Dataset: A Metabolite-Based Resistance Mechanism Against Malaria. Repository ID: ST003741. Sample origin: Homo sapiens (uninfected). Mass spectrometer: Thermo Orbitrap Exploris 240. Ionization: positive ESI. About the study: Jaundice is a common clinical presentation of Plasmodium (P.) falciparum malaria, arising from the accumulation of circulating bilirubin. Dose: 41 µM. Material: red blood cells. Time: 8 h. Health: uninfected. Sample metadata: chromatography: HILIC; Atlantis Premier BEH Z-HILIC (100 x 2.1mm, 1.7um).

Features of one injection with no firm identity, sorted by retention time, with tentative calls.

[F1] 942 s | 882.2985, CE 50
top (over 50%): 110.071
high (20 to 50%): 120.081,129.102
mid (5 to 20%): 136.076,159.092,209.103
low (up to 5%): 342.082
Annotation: Small ions: 136.076 C8H10NO+, 129.102 C6H13N2O+, 120.081 C8H10N+, 110.071 C5H8N3+. Possible markers: 120.081 (phenylalanine immonium), 110.071 (histidine immonium). No formula scored well. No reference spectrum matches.

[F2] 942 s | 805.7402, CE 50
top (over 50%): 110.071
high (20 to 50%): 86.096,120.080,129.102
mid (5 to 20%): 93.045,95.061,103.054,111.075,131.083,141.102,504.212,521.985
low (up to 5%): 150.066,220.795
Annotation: Small ions: 141.102 C7H13N2O+, 129.102 C6H13N2O+, 120.080 C8H10N+, 110.071 C5H8N3+, 103.054 C8H7+, 95.061 C5H7N2+, 93.045 C5H5N2+, 86.096 C5H12N+. Possible markers: 120.080 (phenylalanine immonium), 110.071 (histidine immonium), 86.096 (leucine or isoleucine immonium). No formula scored well. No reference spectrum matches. The spectrum may be mixed.

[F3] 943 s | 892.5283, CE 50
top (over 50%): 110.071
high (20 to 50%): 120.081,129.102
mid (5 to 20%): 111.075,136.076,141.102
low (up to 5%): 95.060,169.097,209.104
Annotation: Small ions: 141.102 C7H13N2O+, 136.076 C8H10NO+, 129.102 C6H13N2O+, 120.081 C8H10N+, 110.071 C5H8N3+. Possible markers: 120.081 (phenylalanine immonium), 110.071 (histidine immonium). No formula scored well. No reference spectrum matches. The spectrum may be mixed.

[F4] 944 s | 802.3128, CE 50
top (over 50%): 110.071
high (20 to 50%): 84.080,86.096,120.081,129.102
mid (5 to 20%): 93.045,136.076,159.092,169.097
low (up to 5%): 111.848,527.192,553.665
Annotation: Small ions: 169.097 C8H13N2O2+, 129.102 C6H13N2O+, 120.081 C8H10N+, 110.071 C5H8N3+, 93.045 C5H5N2+, 86.096 C5H12N+, 84.080 C5H10N+. Possible markers: 120.081 (phenylalanine immonium), 110.071 (histidine immonium), 86.096 (leucine or isoleucine immonium). No formula scored well. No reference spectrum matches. The spectrum may be mixed.

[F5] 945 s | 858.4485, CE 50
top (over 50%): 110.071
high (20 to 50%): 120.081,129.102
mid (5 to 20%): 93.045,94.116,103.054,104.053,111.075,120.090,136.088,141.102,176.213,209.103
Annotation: Small ions: 141.102 C7H13N2O+, 129.102 C6H13N2O+, 120.081 C8H10N+, 110.071 C5H8N3+, 103.054 C8H7+, 93.045 C5H5N2+. Possible markers: 120.081 (phenylalanine immonium), 110.071 (histidine immonium). No formula scored well. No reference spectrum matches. The spectrum may be mixed.

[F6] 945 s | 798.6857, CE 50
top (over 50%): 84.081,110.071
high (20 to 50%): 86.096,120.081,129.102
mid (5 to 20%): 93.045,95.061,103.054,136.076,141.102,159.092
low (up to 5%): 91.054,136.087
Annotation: Small ions: 159.092 C10H11N2+, 141.102 C7H13N2O+, 136.076 C8H10NO+, 129.102 C6H13N2O+, 120.081 C8H10N+, 110.071 C5H8N3+, 103.054 C8H7+, 95.061 C5H7N2+, 93.045 C5H5N2+, 86.096 C5H12N+, 84.081 C5H10N+. Possible markers: 120.081 (phenylalanine immonium), 110.071 (histidine immonium), 86.096 (leucine or isoleucine immonium). No formula scored well. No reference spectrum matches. The spectrum may be mixed.

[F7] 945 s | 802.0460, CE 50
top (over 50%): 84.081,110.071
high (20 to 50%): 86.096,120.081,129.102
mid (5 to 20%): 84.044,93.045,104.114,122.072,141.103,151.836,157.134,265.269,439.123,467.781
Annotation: Small ions: 129.102 C6H13N2O+, 122.072 C6H8N3+, 120.081 C8H10N+, 110.071 C5H8N3+, 93.045 C5H5N2+, 86.096 C5H12N+, 84.081 C5H10N+. Possible markers: 120.081 (phenylalanine immonium), 110.071 (histidine immonium), 86.096 (leucine or isoleucine immonium). No formula scored well. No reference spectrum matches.

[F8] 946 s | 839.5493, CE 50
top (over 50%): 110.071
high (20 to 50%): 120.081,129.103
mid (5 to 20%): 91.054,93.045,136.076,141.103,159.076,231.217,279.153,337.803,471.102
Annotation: Small ions: 159.076 C6H11N2O3+, 136.076 C8H10NO+, 120.081 C8H10N+, 110.071 C5H8N3+, 93.045 C5H5N2+, 91.054 C7H7+. Possible markers: 120.081 (phenylalanine immonium), 110.071 (histidine immonium). No formula scored well. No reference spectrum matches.

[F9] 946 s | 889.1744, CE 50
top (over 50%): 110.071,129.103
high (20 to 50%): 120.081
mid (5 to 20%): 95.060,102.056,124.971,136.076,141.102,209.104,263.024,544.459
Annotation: Small ions: 141.102 C7H13N2O+, 136.076 C8H10NO+, 120.081 C8H10N+, 110.071 C5H8N3+, 95.060 C5H7N2+. Possible markers: 136.076 (tyrosine immonium), 120.081 (phenylalanine immonium), 110.071 (histidine immonium). No formula scored well. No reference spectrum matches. The spectrum may be mixed.

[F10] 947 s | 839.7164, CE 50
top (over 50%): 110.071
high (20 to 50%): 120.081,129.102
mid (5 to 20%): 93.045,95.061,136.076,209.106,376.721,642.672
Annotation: Small ions: 136.076 C8H10NO+, 129.102 C6H13N2O+, 120.081 C8H10N+, 110.071 C5H8N3+, 95.061 C5H7N2+, 93.045 C5H5N2+. Possible markers: 136.076 (tyrosine immonium), 120.081 (phenylalanine immonium), 110.071 (histidine immonium). No formula scored well. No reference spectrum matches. The spectrum may be mixed.

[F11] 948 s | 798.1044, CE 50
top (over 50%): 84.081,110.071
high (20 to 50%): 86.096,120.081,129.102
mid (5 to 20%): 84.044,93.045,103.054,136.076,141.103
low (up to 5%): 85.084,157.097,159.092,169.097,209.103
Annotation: Small ions: 136.076 C8H10NO+, 129.102 C6H13N2O+, 120.081 C8H10N+, 110.071 C5H8N3+, 103.054 C8H7+, 93.045 C5H5N2+, 86.096 C5H12N+, 84.081 C5H10N+, 84.044 C4H6NO+. Possible markers: 120.081 (phenylalanine immonium), 110.071 (histidine immonium), 86.096 (leucine or isoleucine immonium). No formula scored well. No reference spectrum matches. The spectrum may be mixed.

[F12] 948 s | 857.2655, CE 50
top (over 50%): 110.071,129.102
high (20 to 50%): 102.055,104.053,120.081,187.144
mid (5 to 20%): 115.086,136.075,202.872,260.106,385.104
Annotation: Small ions: 129.102 C6H13N2O+, 120.081 C8H10N+, 110.071 C5H8N3+, 102.055 C4H8NO2+. Possible markers: 120.081 (phenylalanine immonium), 110.071 (histidine immonium). No formula scored well. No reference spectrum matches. The spectrum may be mixed.

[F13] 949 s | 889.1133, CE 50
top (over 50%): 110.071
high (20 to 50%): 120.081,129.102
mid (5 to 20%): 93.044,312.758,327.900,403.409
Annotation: Small ions: 129.102 C6H13N2O+, 120.081 C8H10N+, 110.071 C5H8N3+. Possible markers: 120.081 (phenylalanine immonium), 110.071 (histidine immonium). No formula scored well. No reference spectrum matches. The spectrum may be mixed.

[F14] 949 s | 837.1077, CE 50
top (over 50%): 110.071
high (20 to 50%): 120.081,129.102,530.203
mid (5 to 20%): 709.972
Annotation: Small ions: 129.102 C6H13N2O+, 120.081 C8H10N+, 110.071 C5H8N3+. Possible markers: 120.081 (phenylalanine immonium), 110.071 (histidine immonium). No formula scored well. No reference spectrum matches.

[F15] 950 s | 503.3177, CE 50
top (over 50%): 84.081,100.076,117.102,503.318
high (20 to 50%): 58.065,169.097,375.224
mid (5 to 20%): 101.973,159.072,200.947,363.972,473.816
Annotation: Small ions: 169.097 C8H13N2O2+, 117.102 C5H13N2O+, 100.076 C5H10NO+, 84.081 C5H10N+, 58.065 C3H8N+. Possible markers: 84.081 (lysine or pipecolate immonium). Ranked ion formulas (unconfirmed): C22H43N6O7+ (69% of fragment height). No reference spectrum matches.

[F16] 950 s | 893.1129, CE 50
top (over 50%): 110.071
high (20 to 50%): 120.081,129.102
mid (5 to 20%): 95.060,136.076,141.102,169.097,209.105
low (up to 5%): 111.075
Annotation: Small ions: 169.097 C8H13N2O2+, 141.102 C7H13N2O+, 136.076 C8H10NO+, 129.102 C6H13N2O+, 120.081 C8H10N+, 110.071 C5H8N3+, 95.060 C5H7N2+. Possible markers: 120.081 (phenylalanine immonium), 110.071 (histidine immonium). No formula scored well. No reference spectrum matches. The spectrum may be mixed.

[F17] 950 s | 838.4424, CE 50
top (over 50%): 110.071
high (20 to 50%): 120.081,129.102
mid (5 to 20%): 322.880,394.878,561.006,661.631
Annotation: Small ions: 129.102 C6H13N2O+, 120.081 C8H10N+, 110.071 C5H8N3+. Possible markers: 120.081 (phenylalanine immonium), 110.071 (histidine immonium). No formula scored well. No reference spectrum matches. The spectrum may be mixed.

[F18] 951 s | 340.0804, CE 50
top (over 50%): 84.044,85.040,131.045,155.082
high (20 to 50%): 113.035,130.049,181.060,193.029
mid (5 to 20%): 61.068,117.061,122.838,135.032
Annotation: [M+H]+ of C10H17N3O8S; probably NC(CCC(=O)NC(CS(=O)O)C(=O)NCC(=O)O)C(=O)O or a near isomer. Class: Carboxylic acids and derivatives.
Possible structures for C10H17N3O8S [M+H]+ (probability): NC(CCC(=O)NC(CS(=O)O)C(=O)NCC(=O)O)C(=O)O (0.73) | none of these (0.27)
Assigned peaks: 84.044: C4H6NO+ | 85.040: C3H5N2O+ | 113.035: C4H5N2O2+ | 130.049: C5H8NO3+ | 131.045: C4H7N2O3+ | 135.032: C7H5NO2+• | 155.082: C7H11N2O2+ | 181.060: C8H9N2O3+

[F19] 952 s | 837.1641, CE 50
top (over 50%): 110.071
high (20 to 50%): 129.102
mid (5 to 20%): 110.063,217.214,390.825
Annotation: Small ions: 129.102 C6H13N2O+, 110.071 C5H8N3+. Possible markers: 110.071 (histidine immonium). No formula scored well. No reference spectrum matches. The spectrum may be mixed.
